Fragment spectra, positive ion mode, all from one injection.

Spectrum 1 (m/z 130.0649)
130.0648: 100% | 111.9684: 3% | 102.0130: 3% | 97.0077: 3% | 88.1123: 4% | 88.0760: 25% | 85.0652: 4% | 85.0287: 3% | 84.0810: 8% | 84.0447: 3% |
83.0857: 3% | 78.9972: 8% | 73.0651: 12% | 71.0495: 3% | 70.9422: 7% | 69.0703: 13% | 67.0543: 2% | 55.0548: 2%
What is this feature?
Ion formula probably C9H8N+. This spectrum alone may not be enough to confirm it. It comes off at 50 s.

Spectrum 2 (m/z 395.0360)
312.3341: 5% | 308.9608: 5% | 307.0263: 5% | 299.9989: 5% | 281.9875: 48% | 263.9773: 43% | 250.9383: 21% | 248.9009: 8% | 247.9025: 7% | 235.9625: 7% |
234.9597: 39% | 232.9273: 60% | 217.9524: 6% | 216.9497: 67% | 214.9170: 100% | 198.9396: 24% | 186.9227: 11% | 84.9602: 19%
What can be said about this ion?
Likely inorganic or metal-containing ion. Confidence 0.80. It comes off at 68 s.

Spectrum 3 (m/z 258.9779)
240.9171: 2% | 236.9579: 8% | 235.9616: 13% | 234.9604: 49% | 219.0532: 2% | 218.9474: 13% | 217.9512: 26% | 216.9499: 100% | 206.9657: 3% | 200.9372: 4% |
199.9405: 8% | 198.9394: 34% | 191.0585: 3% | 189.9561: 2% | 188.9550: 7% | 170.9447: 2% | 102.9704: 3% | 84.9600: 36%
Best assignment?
Likely inorganic or metal-containing ion. Confidence 0.80. It comes off at 69 s.

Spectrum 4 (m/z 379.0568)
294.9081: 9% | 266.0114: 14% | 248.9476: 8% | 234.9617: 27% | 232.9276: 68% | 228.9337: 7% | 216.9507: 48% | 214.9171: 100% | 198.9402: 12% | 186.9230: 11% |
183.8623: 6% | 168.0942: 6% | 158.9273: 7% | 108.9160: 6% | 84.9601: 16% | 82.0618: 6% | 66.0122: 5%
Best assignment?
Likely inorganic or metal-containing ion. Confidence 0.65. It comes off at 72 s.

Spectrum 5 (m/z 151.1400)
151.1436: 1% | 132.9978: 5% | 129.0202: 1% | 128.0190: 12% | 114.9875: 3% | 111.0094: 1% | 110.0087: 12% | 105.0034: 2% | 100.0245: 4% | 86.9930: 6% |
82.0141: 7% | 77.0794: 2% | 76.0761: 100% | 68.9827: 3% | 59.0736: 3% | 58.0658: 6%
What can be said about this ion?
Possibly a dimer of the ion at 76.0761. No formula scored well. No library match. It comes off at 74 s.

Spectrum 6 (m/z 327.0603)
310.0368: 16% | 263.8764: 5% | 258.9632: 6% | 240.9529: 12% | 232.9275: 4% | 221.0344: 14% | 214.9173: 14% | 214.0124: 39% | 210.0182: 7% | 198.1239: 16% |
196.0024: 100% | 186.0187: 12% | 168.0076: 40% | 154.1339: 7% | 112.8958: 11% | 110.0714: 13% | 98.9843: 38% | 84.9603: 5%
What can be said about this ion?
Tentative formulas, best first: C14H13ClN4NaO2+ (score 0.13, explains 63%). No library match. It comes off at 74 s.

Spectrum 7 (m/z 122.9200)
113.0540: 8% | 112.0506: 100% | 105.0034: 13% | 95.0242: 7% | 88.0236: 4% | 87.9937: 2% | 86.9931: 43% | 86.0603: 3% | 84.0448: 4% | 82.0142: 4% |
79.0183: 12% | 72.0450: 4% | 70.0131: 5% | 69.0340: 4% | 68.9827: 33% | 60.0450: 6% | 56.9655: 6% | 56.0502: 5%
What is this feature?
No formula scored well. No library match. It comes off at 75 s.

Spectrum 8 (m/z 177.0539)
159.0960: 5% | 150.0263: 5% | 149.0230: 100% <C8H5O3+ (C2H4 lost)> | 141.9586: 4% | 140.9614: 4% | 135.9453: 5% | 128.9508: 5% | 117.0741: 9% | 116.0706: 3% | 114.9717: 4% |
113.9637: 11% | 112.9668: 7% | 106.9916: 2% | 102.0914: 7% | 96.9612: 6% | 71.0690: 8% | 70.0657: 9% | 60.0563: 9%
Identity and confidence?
Likely Monoethyl phthalate, CCOC(=O)c1ccccc1C(=O)O (C10H10O4, [M+H-H2O]+). Confidence 0.72. It comes off at 77 s.
Ranked candidates for C10H10O4 [M+H-H2O]+: Monoethyl phthalate, CCOC(=O)c1ccccc1C(=O)O (0.72); other (0.28)

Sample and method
Listed for the study as a whole: Bacteria, Fungi
MS platform: Q Exactive Plus
Study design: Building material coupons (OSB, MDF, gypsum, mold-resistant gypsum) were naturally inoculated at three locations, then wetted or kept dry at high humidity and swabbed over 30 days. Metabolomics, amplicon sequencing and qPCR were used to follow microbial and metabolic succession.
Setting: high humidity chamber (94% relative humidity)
Material: building material coupon swab
Project: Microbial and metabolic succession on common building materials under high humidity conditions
